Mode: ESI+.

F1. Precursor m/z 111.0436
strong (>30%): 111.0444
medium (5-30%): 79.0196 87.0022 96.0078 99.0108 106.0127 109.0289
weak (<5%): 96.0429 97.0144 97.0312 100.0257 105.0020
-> Best ion formula, uncertain: C6H7O2+. A better scan would help confirm this. Retention time: 0.6 min.

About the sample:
Sample origin: Homo sapiens
Acquired on: maXis
Preparation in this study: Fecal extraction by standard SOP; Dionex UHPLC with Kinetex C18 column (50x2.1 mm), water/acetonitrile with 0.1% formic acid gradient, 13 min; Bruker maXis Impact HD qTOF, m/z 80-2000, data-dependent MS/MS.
Sample: material: feces
Data set: Danone fermentation study
